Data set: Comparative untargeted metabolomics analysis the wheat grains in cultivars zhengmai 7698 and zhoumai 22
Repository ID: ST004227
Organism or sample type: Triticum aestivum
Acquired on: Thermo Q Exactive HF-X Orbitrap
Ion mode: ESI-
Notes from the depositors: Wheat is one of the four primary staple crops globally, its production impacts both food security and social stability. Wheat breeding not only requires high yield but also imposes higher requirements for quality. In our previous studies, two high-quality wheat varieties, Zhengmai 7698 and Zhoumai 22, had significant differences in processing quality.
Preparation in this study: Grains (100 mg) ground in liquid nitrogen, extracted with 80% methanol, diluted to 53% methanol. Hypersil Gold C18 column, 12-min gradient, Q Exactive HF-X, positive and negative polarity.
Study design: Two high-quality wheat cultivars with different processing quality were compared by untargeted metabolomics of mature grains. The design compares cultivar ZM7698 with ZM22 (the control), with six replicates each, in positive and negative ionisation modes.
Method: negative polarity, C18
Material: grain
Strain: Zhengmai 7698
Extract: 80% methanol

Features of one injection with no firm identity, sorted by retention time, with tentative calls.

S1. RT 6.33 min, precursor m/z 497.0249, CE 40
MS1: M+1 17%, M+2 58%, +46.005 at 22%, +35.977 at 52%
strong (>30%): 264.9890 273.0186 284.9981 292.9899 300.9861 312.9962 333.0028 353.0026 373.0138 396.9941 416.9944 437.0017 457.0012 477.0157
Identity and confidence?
Precursor loses HF to 477.0157, C2H4O2 to 437.0017. No formula scored well. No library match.

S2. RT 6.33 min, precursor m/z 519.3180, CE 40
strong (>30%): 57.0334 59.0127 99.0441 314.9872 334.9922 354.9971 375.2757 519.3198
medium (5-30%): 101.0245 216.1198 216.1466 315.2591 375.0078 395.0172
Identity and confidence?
No formula scored well. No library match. The spectrum may be mixed.

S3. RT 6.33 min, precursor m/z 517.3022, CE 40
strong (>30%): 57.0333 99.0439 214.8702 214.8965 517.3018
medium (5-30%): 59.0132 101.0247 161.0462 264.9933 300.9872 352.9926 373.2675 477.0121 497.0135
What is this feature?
No formula scored well. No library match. The spectrum may be mixed.

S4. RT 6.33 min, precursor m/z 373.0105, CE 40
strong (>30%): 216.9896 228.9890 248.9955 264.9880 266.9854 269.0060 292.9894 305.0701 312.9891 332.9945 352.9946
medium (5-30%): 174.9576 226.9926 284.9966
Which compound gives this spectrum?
No formula scored well. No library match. The spectrum may be mixed.

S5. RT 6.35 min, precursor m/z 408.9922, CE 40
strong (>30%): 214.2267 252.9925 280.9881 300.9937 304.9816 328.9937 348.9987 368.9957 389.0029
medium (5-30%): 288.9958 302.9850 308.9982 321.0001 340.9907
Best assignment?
No formula scored well. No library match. The spectrum may be mixed.

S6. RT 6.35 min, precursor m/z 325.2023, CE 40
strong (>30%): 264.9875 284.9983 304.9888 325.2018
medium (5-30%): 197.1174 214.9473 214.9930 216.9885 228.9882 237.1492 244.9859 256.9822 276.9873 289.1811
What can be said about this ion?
No formula scored well. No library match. The spectrum may be mixed.

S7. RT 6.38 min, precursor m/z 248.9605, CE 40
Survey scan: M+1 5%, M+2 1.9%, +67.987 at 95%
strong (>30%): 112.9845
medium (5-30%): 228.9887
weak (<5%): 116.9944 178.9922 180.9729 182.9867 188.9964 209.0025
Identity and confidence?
Likely salt cluster ion: C4O4F6Na-.

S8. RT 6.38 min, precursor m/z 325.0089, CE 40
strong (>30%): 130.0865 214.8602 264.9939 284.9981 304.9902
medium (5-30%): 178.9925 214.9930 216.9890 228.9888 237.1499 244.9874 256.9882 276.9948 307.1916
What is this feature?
No formula scored well. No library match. The spectrum may be mixed.

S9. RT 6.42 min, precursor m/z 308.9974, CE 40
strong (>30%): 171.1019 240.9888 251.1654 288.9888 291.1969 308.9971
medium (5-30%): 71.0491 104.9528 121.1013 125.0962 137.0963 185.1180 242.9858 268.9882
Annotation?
Tentative composition C12H3F6O3-. Some main peaks are unassigned, so the spectrum may be mixed. The spectrum may be mixed.

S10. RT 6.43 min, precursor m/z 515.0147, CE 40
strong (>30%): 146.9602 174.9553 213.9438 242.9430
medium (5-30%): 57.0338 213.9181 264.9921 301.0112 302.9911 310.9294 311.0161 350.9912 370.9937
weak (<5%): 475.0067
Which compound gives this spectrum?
Reads as inorganic or metal-containing ion. A better scan would help confirm this. The spectrum may be mixed.

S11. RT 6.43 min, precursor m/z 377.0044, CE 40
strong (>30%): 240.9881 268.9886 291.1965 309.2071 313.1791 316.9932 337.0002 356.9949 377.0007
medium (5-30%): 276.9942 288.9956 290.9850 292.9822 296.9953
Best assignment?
Precursor loses HF to 356.9949. No formula scored well. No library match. The spectrum may be mixed.

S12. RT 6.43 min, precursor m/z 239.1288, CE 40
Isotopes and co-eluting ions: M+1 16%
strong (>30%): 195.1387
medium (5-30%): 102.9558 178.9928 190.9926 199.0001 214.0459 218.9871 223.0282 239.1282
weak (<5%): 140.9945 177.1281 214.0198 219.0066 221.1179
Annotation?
C13H19O4-; most likely C13H20O4 as [M-H]-. No structure assigned.

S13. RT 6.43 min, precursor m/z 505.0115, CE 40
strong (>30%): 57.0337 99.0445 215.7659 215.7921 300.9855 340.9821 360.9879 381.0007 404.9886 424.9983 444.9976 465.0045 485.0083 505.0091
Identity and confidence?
No formula scored well. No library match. The spectrum may be mixed.

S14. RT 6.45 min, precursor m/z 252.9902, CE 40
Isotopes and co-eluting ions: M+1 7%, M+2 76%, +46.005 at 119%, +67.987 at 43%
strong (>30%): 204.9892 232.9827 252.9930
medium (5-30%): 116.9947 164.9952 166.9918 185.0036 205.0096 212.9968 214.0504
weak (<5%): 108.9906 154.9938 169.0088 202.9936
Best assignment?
Likely copper adduct ion: CuC9H11O3Na-.

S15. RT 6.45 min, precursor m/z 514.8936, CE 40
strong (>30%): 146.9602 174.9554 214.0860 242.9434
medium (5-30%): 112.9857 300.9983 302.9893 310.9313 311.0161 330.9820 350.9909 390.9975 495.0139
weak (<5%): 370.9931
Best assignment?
Reads as inorganic or metal-containing ion. A better scan would help confirm this. The spectrum may be mixed.

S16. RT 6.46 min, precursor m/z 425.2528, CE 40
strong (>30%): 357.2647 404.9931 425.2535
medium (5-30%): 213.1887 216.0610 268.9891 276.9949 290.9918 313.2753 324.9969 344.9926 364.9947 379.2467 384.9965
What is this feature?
No formula scored well. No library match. The spectrum may be mixed.

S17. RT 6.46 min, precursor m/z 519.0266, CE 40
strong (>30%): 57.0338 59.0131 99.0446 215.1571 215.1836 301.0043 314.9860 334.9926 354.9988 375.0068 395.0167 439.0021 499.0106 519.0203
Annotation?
No formula scored well. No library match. The spectrum may be mixed.

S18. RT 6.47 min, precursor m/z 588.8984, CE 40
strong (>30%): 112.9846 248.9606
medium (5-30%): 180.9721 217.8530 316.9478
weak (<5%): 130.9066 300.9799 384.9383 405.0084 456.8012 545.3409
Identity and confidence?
Reads as inorganic or metal-containing ion. The spectrum may be mixed.

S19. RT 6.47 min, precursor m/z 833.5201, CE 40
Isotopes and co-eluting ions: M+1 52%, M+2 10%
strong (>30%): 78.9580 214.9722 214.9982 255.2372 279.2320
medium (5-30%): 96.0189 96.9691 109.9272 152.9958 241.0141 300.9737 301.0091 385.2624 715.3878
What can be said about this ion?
Tentative composition C43H78O13P-.

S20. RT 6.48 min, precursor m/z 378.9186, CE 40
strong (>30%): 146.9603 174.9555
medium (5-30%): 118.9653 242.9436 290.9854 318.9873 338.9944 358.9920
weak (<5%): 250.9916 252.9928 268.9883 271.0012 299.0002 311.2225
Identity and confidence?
Reads as inorganic or metal-containing ion. The spectrum may be mixed.

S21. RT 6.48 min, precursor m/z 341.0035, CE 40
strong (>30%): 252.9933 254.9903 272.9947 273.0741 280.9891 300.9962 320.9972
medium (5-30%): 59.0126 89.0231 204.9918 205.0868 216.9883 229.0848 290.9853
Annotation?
No formula scored well. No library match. The spectrum may be mixed.

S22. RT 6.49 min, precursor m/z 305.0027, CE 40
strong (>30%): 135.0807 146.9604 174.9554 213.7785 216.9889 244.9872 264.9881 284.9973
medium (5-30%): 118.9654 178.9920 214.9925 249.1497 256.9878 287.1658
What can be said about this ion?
No formula scored well. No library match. The spectrum may be mixed.

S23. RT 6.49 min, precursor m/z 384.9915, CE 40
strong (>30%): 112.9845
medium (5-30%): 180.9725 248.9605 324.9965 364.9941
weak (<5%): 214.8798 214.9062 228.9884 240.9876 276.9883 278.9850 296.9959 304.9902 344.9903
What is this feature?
Reads as inorganic or metal-containing ion. The spectrum may be mixed.

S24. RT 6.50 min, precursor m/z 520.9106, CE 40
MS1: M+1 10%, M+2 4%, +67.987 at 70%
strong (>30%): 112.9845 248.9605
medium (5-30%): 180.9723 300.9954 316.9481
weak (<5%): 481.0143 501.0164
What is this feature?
Reads as inorganic or metal-containing ion.

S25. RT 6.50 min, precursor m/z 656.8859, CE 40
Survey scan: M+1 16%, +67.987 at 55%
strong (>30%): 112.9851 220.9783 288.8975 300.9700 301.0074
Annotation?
Reads as inorganic or metal-containing ion.

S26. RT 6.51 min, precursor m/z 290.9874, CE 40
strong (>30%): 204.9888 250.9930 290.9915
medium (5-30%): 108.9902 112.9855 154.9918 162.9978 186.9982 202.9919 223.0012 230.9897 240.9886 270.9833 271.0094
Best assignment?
No formula scored well. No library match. The spectrum may be mixed.

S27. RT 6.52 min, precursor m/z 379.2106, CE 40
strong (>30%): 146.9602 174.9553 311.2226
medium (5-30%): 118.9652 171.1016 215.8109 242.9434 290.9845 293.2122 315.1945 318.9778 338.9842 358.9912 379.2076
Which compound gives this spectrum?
Composition C19H32NaO6-; not identified further. Another ion of the same compound would help confirm this. Some main peaks are unassigned, so the spectrum may be mixed. The spectrum may be mixed.

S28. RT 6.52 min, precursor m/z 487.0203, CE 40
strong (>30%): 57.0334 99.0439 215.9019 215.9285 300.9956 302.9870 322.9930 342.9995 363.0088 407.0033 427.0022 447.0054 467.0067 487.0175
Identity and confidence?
No formula scored well. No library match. The spectrum may be mixed.

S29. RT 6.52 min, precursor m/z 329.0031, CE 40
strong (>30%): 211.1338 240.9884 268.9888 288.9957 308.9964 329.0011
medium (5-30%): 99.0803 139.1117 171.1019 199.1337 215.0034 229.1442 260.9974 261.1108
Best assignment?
No formula scored well. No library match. The spectrum may be mixed.
